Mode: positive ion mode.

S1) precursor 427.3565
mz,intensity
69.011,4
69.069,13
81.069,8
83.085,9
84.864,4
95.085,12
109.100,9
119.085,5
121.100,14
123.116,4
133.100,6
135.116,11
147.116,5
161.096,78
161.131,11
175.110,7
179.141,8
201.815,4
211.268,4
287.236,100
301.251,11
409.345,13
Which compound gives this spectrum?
C29H47O2+; most likely C29H46O2 as [M+H]+. No structure assigned. Class: Steroids and steroid derivatives. (p = 0.70). RT 22.1 min.
Peak formulas, by exact mass: m/z 69.069 C5H9+; m/z 81.069 C6H9+; m/z 83.085 C6H11+; m/z 95.085 C7H11+; m/z 109.100 C8H13+; m/z 119.085 C9H11+; m/z 123.116 C9H15+; m/z 133.100 C10H13+; m/z 135.116 C10H15+; m/z 147.116 C11H15+; m/z 161.096 C11H13O+; m/z 161.131 C12H17+; m/z 287.236 C20H31O+ loss of C9H16O; m/z 301.251 C21H33O+ loss of C8H14O; m/z 409.345 C29H45O+ loss of H2O

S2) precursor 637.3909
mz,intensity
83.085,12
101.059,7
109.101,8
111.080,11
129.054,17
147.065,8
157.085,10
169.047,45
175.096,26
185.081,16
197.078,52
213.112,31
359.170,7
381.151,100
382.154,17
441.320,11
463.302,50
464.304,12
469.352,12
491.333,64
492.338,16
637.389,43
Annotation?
Ion formula probably C33H58NaO10+. RT 21.2 min.
Peak formulas, by exact mass: m/z 83.085 C6H11+; m/z 101.059 C5H9O2+; m/z 109.101 C8H13+; m/z 111.080 C7H11O+; m/z 129.054 C6H9O3+; m/z 147.065 C6H11O4+; m/z 157.085 C8H13O3+; m/z 169.047 C6H10NaO4+; m/z 175.096 C8H15O4+; m/z 185.081 C9H13O4+; m/z 197.078 C8H14NaO4+; m/z 213.112 C11H17O4+; m/z 359.170 C17H27O8+; m/z 381.151 C17H26NaO8+; m/z 441.320 C25H45O6+ loss of C8H13NaO4; m/z 463.302 C25H44NaO6+ loss of C8H14O4; m/z 469.352 C27H49O6+ loss of C6H9NaO4; m/z 491.333 C27H48NaO6+ loss of C6H10O4; m/z 637.389 C33H58NaO10+ (precursor)

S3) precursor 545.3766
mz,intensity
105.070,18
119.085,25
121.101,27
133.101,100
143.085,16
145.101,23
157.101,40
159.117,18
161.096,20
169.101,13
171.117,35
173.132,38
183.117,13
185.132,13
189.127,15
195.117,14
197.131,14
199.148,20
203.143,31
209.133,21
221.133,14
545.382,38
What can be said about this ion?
C40H49O+; most likely C40H48O as [M+H]+. No structure assigned. Class: Prenol lipids. (p = 0.74). RT 21.0 min.
Peak formulas, by exact mass: m/z 105.070 C8H9+; m/z 119.085 C9H11+; m/z 121.101 C9H13+; m/z 133.101 C10H13+; m/z 143.085 C11H11+; m/z 145.101 C11H13+; m/z 157.101 C12H13+; m/z 159.117 C12H15+; m/z 161.096 C11H13O+; m/z 169.101 C13H13+; m/z 171.117 C13H15+; m/z 173.132 C13H17+; m/z 183.117 C14H15+; m/z 185.132 C14H17+; m/z 189.127 C13H17O+; m/z 195.117 C15H15+; m/z 199.148 C15H19+; m/z 203.143 C14H19O+; m/z 209.133 C16H17+; m/z 545.382 C40H49O+ (precursor)

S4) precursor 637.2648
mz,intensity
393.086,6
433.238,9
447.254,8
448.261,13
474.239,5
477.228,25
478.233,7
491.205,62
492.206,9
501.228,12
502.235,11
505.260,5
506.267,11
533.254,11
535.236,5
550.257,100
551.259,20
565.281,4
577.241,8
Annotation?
Ion formula probably C36H37N4O7+. This spectrum alone may not be enough to confirm it. (p = 0.58). RT 21.5 min.
Peak formulas, by exact mass: m/z 393.086 C24H13N2O4+; m/z 447.254 C30H31N4+ loss of C6H6O7; m/z 448.261 C30H32N4+•; m/z 474.239 C28H32N3O4+ loss of C8H5NO3; m/z 491.205 C29H31O7+ loss of C7H6N4; m/z 550.257 C35H36NO5+ loss of CHN3O2; m/z 565.281 C34H37N4O4+ loss of C2O3

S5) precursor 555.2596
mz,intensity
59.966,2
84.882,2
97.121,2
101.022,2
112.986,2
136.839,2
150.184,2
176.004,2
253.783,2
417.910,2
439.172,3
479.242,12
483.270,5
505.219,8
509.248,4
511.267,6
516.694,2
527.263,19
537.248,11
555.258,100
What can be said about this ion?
Precursor loses H2O to 537.248, CO to 527.263. Formula: undetermined. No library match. RT 20.9 min.

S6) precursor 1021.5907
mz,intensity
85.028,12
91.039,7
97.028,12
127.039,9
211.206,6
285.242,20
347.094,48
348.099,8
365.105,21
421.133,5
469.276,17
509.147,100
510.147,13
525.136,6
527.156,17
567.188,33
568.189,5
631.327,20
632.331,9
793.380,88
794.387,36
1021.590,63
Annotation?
Small ions: 127.039 C6H7O3+, 97.028 C5H5O2+, 91.039 C3H7O3+, 85.028 C4H5O2+. Formula: undetermined. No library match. RT 21.7 min.

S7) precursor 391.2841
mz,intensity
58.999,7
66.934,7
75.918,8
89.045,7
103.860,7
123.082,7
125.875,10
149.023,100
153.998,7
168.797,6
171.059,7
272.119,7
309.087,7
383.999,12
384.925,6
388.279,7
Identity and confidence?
C24H39O4+; most likely C24H38O4 as [M+H]+. No structure assigned. Class: Benzene and substituted derivatives. (p = 0.76). RT 22.1 min.
Chance of each structure for C24H38O4 [M+H]+: Diisooctyl phthalate, CC(C)CCCCCOC(=O)c1ccccc1C(=O)OCCCCCC(C)C 0.04; Dioctyl Phthalate, CCCCCCCCOC(=O)c1ccccc1C(=O)OCCCCCCCC 0.04; Di-n-2-propylpentylphthalate, CCCC(CCC)COC(=O)c1ccccc1C(=O)OCC(CCC)CCC 0.04; something else 0.88
Peak formulas, by exact mass: m/z 149.023 C8H5O3+

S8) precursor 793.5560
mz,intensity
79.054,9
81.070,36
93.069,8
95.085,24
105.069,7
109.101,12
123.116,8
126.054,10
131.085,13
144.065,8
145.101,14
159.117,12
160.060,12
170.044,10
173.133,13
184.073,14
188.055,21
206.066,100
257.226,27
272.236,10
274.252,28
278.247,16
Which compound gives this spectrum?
Small ions: 173.133 C13H17+, 145.101 C11H13+, 144.065 C6H10NO3+, 131.085 C10H11+, 126.054 C6H8NO2+, 123.116 C9H15+, 109.101 C8H13+, 105.069 C8H9+, 95.085 C7H11+, 93.069 C7H9+, 81.070 C6H9+, 79.054 C6H7+. Formula: undetermined. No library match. RT 21.1 min.

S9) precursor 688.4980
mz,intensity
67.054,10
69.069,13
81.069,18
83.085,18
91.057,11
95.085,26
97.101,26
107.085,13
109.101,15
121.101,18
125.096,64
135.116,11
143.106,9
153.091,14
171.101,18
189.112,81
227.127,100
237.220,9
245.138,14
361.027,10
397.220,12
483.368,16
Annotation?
Ion formula probably C37H70NO10+. RT 21.8 min.
Peak formulas, by exact mass: m/z 67.054 C5H7+; m/z 69.069 C5H9+; m/z 81.069 C6H9+; m/z 83.085 C6H11+; m/z 95.085 C7H11+; m/z 97.101 C7H13+; m/z 107.085 C8H11+; m/z 109.101 C8H13+; m/z 121.101 C9H13+; m/z 125.096 C8H13O+; m/z 135.116 C10H15+; m/z 143.106 C8H15O2+; m/z 153.091 C9H13O2+; m/z 171.101 C9H15O3+; m/z 189.112 C9H17O4+; m/z 227.127 C12H19O4+; m/z 245.138 C12H21O5+; m/z 483.368 C28H51O6+

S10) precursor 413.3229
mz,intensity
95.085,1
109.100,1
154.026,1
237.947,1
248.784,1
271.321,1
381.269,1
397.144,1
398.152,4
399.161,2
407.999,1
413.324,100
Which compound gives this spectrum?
The ion is C22H46NaO5+. This ion alone may not settle the call. RT 20.9 min.

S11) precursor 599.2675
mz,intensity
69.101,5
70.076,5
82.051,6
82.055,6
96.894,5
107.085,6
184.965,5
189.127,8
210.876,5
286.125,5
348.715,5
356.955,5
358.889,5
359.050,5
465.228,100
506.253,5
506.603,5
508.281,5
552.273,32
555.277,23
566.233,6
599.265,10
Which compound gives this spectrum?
Precursor loses CO2 to 555.277. Small ions: 107.085 C8H11+. Formula: undetermined. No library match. RT 21.3 min.

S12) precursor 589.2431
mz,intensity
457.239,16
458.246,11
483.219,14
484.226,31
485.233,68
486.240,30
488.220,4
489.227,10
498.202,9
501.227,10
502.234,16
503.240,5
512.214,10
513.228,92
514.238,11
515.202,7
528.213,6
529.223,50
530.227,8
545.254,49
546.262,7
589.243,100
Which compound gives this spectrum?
Precursor loses CO2 to 545.254, C2H4O2 to 529.223. Formula: undetermined. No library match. RT 21.3 min.

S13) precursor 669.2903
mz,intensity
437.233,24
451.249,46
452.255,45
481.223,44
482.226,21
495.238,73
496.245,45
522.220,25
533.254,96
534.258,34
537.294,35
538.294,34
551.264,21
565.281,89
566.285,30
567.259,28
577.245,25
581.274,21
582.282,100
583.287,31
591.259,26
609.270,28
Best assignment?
Ion formula probably C37H41N4O8+. (p = 0.65). RT 21.0 min.
Peak formulas, by exact mass: m/z 481.223 C29H29N4O3+ loss of C8H12O5; m/z 538.294 C35H40NO4+ loss of C2HN3O4; m/z 565.281 C34H37N4O4+ loss of C3H4O4; m/z 567.259 C33H35N4O5+ loss of C4H6O3; m/z 577.245 C34H33N4O5+ loss of C3H8O3; m/z 581.274 C34H37N4O5+ loss of C3H4O3; m/z 591.259 C35H35N4O5+ loss of C2H6O3; m/z 609.270 C35H37N4O6+ loss of C2H4O2

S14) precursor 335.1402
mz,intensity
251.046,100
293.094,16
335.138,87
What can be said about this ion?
C18H24O4P+; most likely C18H23O4P as [M+H]+. No structure assigned. A better scan would help confirm this. (p = 0.91). RT 21.2 min.
Chance of each structure for C18H23O4P [M+H]+: bis(2-propan-2-ylphenyl) hydrogen phosphate, CC(C)c1ccccc1OP(=O)(O)Oc1ccccc1C(C)C 0.06; bis(4-propan-2-ylphenyl) hydrogen phosphate, CC(C)c1ccc(OP(=O)(O)Oc2ccc(C(C)C)cc2)cc1 0.06; bis(3-propan-2-ylphenyl) hydrogen phosphate, CC(C)c1cccc(OP(=O)(O)Oc2cccc(C(C)C)c2)c1 0.06; something else 0.82
Peak formulas, by exact mass: m/z 251.046 C12H12O4P+ loss of C6H12; m/z 293.094 C15H18O4P+ loss of C3H6; m/z 335.138 C18H24O4P+ (precursor)

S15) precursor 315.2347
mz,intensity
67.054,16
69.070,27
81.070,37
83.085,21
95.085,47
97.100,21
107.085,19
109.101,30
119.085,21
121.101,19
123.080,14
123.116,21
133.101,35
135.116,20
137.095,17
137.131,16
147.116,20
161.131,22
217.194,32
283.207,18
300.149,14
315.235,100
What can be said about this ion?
Candidate ion formulas, none certain: C18H35O2S+, score 0.76. Under C18H35O2S+: peaks explained: 217.194 C16H25+, 161.131 C12H17+, 147.116 C11H15+, 137.131 C10H17+, 137.095 C9H13O+, 135.116 C10H15+, 133.101 C10H13+, 123.116 C9H15+, 123.080 C8H11O+, 121.101 C9H13+, 119.085 C9H11+, 109.101 C8H13+, 107.085 C8H11+, 97.100 C7H13+, 95.085 C7H11+, 83.085 C6H11+, 81.070 C6H9+, 69.070 C5H9+, 67.054 C5H7+. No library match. RT 21.4 min.

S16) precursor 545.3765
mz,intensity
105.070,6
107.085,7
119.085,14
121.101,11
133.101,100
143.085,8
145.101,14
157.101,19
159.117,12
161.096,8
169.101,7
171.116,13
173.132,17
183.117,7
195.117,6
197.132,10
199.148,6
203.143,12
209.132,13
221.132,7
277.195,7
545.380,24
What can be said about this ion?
C40H49O+; most likely C40H48O as [M+H]+. No structure assigned. (p = 0.73). RT 21.9 min.
Peak formulas, by exact mass: m/z 105.070 C8H9+; m/z 107.085 C8H11+; m/z 119.085 C9H11+; m/z 121.101 C9H13+; m/z 133.101 C10H13+; m/z 143.085 C11H11+; m/z 145.101 C11H13+; m/z 157.101 C12H13+; m/z 159.117 C12H15+; m/z 161.096 C11H13O+; m/z 169.101 C13H13+; m/z 171.116 C13H15+; m/z 173.132 C13H17+; m/z 183.117 C14H15+; m/z 195.117 C15H15+; m/z 197.132 C15H17+; m/z 199.148 C15H19+; m/z 203.143 C14H19O+; m/z 209.132 C16H17+; m/z 221.132 C17H17+; m/z 277.195 C21H25+; m/z 545.380 C40H49O+ (precursor)

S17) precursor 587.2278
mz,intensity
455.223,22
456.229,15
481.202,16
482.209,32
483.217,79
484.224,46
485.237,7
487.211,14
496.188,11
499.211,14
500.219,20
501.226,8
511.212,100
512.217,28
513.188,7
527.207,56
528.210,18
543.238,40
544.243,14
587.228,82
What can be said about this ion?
Ion formula probably C35H31N4O5+. A better scan would help confirm this. (p = 0.73). RT 21.4 min.
Chance of each structure for C35H30N4O5 [M+H]+: C=CC1=C(C)c2cc3[nH]c(c(C=CC(=O)O)c3C)c3c4nc(cc5[nH]c(cc1n2)c(C)c5C=C)C(C)=C4C(=O)C3C(=O)OC 0.27; something else 0.73
Peak formulas, by exact mass: m/z 455.223 C31H27N4+ loss of C4H4O5; m/z 456.229 C31H28N4+•; m/z 481.202 C32H25N4O+ loss of C3H6O4; m/z 487.211 C31H27N4O2+ loss of C4H4O3; m/z 496.188 C29H26N3O5+ loss of C6H5N; m/z 499.211 C32H27N4O2+ loss of C3H4O3; m/z 501.226 C32H29N4O2+ loss of C3H2O3; m/z 511.212 C33H27N4O2+ loss of C2H4O3; m/z 527.207 C33H27N4O3+ loss of C2H4O2; m/z 543.238 C34H31N4O3+ loss of CO2; m/z 587.228 C35H31N4O5+ (precursor)

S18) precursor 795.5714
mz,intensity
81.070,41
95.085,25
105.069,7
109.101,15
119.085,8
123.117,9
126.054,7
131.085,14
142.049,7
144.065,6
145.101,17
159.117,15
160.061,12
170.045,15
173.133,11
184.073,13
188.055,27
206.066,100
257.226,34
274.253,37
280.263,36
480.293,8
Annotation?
Small ions: 173.133 C13H17+, 159.117 C12H15+, 145.101 C11H13+, 131.085 C10H11+, 123.117 C9H15+, 109.101 C8H13+, 105.069 C8H9+, 95.085 C7H11+, 81.070 C6H9+. Formula: undetermined. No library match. RT 21.8 min.

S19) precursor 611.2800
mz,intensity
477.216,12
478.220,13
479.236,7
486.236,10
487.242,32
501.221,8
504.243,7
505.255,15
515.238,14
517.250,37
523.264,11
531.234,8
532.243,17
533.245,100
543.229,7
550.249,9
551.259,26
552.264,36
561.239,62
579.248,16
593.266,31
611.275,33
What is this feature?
Ion formula probably C32H44NaO10+. This spectrum alone may not be enough to confirm it. Much of the strong signal is not assigned to this ion. RT 20.9 min.

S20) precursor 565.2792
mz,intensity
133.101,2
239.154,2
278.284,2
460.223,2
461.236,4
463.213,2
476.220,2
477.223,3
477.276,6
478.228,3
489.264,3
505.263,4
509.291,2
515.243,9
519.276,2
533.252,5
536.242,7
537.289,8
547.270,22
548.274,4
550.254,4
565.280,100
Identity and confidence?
C34H37N4O4+; most likely C34H36N4O4 as [M+H]+. No structure assigned. Class: Tetrapyrroles and derivatives. (p = 0.84). RT 21.7 min.
Peak formulas, by exact mass: m/z 133.101 C10H13+; m/z 239.154 C16H19N2+; m/z 460.223 C27H30N3O4+ loss of C7H7N; m/z 461.236 C32H31NO2+•; m/z 463.213 C29H27N4O2+ loss of C5H10O2; m/z 489.264 C32H33N4O+ loss of C2H4O3; m/z 509.291 C32H37N4O2+ loss of C2O2; m/z 515.243 C33H31N4O2+ loss of CH6O2; m/z 519.276 C33H35N4O2+ loss of CH2O2; m/z 533.252 C33H33N4O3+ loss of CH4O; m/z 536.242 C32H32N4O4+•; m/z 547.270 C34H35N4O3+ loss of H2O; m/z 565.280 C34H37N4O4+ (precursor)

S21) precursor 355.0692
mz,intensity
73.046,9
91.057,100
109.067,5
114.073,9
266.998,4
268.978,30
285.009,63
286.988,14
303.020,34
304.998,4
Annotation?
Reads as siloxane background ion. (p = 0.95). RT 21.8 min.

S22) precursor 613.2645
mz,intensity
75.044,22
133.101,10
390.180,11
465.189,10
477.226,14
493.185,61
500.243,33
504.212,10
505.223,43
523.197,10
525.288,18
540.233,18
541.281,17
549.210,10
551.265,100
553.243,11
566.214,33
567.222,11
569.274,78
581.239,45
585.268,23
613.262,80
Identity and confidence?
C34H37N4O7+; most likely C34H36N4O7 as [M+H]+. No structure assigned. Class: Tetrapyrroles and derivatives. (p = 0.76). RT 21.1 min.
Peak formulas, by exact mass: m/z 75.044 C3H7O2+; m/z 133.101 C10H13+; m/z 390.180 C23H24N3O3+; m/z 465.189 C27H29O7+ loss of C7H8N4; m/z 493.185 C29H25N4O4+ loss of C5H12O3; m/z 500.243 C31H34NO5+ loss of C3H3N3O2; m/z 504.212 C28H30N3O6+ loss of C6H7NO; m/z 523.197 C30H27N4O5+ loss of C4H10O2; m/z 541.281 C32H37N4O4+ loss of C2O3; m/z 551.265 C33H35N4O4+ loss of CH2O3; m/z 553.243 C32H33N4O5+ loss of C2H4O2; m/z 566.214 C32H30N4O6+•; m/z 567.222 C32H31N4O6+ loss of C2H6O; m/z 569.274 C33H37N4O5+ loss of CO2; m/z 581.239 C33H33N4O6+ loss of CH4O; m/z 585.268 C33H37N4O6+ loss of CO; m/z 613.262 C34H37N4O7+ (precursor)

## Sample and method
Source given for the study: environmental samples
Acquired on: Q Exactive
Preparation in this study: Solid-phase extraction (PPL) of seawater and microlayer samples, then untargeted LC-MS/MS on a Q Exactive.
Run details: setting: seaspray mesocosm; material: dissolved organic matter; extract: solid-phase extraction (PPL)
Study: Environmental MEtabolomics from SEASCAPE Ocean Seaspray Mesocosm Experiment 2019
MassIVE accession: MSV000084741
